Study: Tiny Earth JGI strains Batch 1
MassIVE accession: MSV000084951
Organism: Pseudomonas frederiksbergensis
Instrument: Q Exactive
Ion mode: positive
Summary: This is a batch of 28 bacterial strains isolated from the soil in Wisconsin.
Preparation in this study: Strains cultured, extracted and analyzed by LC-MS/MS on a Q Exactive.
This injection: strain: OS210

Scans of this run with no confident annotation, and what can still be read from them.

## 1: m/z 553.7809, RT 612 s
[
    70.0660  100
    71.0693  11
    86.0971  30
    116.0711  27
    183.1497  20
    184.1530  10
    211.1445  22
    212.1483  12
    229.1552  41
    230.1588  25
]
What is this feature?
Small ions: 116.0711 C5H10NO2+, 86.0971 C5H12N+. Possible markers: 86.0971 (leucine or isoleucine immonium).

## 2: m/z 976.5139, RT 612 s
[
    70.0660  90 [C4H8N+]
    155.0819  44 [C7H11N2O2+]
    183.1497  48 [C10H19N2O+]
    217.1342  30 [C13H17N2O+]
    316.1873  26 [C14H26N3O5+]
    337.2242  36
    340.1256  25
    365.2189  31
    470.2621  100
    714.3830  42
]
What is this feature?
Tentative composition C49H70N9O12+. (p = 0.59)

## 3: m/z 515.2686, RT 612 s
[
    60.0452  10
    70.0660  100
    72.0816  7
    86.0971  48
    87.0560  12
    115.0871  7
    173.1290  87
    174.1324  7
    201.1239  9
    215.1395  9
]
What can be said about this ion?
Small ions: 173.1290 C8H17N2O2+, 115.0871 C5H11N2O+, 87.0560 C3H7N2O+, 86.0971 C5H12N+. Possible markers: 86.0971 (leucine or isoleucine immonium).

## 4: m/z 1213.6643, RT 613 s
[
    155.0820  40 [C7H11N2O2+]
    183.1497  49 [C10H19N2O+]
    230.1143  39 [C9H16N3O4+]
    252.1349  22 [C12H18N3O3+]
    337.2242  64
    365.2190  39
    594.3261  100
    838.4473  34
    984.5579  20
    1213.6639  43 [precursor]
]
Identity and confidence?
Ion formula C61H89N12O14+; adduct and structure open. (p = 0.97)

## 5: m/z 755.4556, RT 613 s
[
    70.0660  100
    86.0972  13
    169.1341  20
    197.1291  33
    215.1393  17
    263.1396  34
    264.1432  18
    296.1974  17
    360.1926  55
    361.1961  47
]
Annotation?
C39H60N7O8+; most likely C39H59N7O8 as [M+H]+. No structure assigned. The selected precursor is its M+1 isotope peak. (p = 0.82)

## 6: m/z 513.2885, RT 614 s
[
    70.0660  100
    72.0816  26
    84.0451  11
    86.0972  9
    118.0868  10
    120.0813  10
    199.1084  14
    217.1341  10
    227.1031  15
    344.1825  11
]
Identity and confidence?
Small ions: 120.0813 C8H10N+, 118.0868 C5H12NO2+, 86.0972 C5H12N+, 84.0451 C4H6NO+.

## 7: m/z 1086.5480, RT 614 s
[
    120.0812  35 [C8H10N+]
    167.0820  40 [C8H11N2O2+]
    185.0926  32 [C8H13N2O3+]
    212.1034  44 [C9H14N3O3+]
    229.1552  100 [C11H21N2O3+]
    440.2511  62
    470.2049  18
    534.2211  56
    647.3054  36
    1086.5479  82 [precursor]
]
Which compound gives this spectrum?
Tentative composition C50H76N11O16+. (p = 0.61)

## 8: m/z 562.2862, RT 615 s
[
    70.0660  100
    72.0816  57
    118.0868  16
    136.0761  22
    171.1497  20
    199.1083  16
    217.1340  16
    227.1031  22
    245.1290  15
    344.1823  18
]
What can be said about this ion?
Small ions: 171.1497 C9H19N2O+, 136.0761 C8H10NO+, 118.0868 C5H12NO2+. Possible markers: 136.0761 (tyrosine immonium).

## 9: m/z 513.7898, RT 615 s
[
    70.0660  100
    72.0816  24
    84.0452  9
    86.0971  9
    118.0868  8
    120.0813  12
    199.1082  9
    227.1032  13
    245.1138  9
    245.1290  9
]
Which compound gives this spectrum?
Small ions: 120.0813 C8H10N+, 118.0868 C5H12NO2+, 86.0971 C5H12N+, 84.0452 C4H6NO+.

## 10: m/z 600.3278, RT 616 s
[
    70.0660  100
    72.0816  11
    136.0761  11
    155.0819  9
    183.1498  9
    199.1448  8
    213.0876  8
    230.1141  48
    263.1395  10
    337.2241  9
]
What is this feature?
Small ions: 155.0819 C7H11N2O2+, 136.0761 C8H10NO+.

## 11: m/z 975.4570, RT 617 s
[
    70.0660  36 [C4H8N+]
    212.0672  46 [C8H10N3O4+]
    229.0937  35 [C8H13N4O4+]
    233.1290  45 [C13H17N2O2+]
    261.1241  43 [C14H17N2O3+]
    323.0993  29
    340.1259  100
    376.1873  31 [C19H26N3O5+]
    487.1949  66
    600.2794  20
]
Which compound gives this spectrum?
C47H63N10O13+; most likely C47H62N10O13 as [M+H]+. No structure assigned. Class: Polypeptides. (p = 0.86)

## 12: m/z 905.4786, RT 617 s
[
    70.0660  92 [C4H8N+]
    120.0813  36 [C8H10N+]
    199.1085  31 [C9H15N2O3+]
    217.1340  41 [C13H17N2O+]
    219.1496  18 [C13H19N2O+]
    227.1032  54 [C10H15N2O4+]
    229.1188  17 [C10H17N2O4+]
    245.1290  22 [C14H17N2O2+]
    344.1823  100 [C15H26N3O6+]
    588.3047  48 [C29H42N5O8+]
]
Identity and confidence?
Likely CC(NC(=O)C(NC(=O)C(N)Cc1ccccc1)C(C)C)C(=O)N1CCCC1C(=O)NC(Cc1ccccc1)C(=O)N1CCCC1C(=O)NC(CCC(=O)O)C(=O)NC(C(=O)O)C(C)C or a close isomer (C46H64N8O11, [M+H]+). Class: Carboxylic acids and derivatives. (p = 0.73).
Structure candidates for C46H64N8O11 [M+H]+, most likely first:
- CC(NC(=O)C(NC(=O)C(N)Cc1ccccc1)C(C)C)C(=O)N1CCCC1C(=O)NC(Cc1ccccc1)C(=O)N1CCCC1C(=O)NC(CCC(=O)O)C(=O)NC(C(=O)O)C(C)C, p=73%
- none of these, p=27%

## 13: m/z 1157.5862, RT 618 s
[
    120.0813  26 [C8H10N+]
    167.0819  25 [C8H11N2O2+]
    212.1035  35 [C9H14N3O3+]
    229.1552  88 [C11H21N2O3+]
    440.2516  31
    534.2208  32
    605.2579  27
    690.3473  29
    718.3417  63
    1157.5857  100 [precursor]
]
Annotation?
Tentative composition C53H81N12O17+. (p = 0.56)

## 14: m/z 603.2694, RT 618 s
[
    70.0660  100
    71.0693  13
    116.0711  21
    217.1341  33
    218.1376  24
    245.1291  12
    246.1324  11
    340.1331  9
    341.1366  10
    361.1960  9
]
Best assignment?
Tentative composition C29H40N5O7S+. The selected precursor is its M+1 isotope peak. (p = 0.69)

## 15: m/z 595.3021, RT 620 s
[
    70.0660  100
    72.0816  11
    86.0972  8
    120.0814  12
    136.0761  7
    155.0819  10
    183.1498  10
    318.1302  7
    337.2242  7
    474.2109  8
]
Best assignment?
Small ions: 155.0819 C7H11N2O2+, 136.0761 C8H10NO+, 120.0814 C8H10N+, 86.0972 C5H12N+.
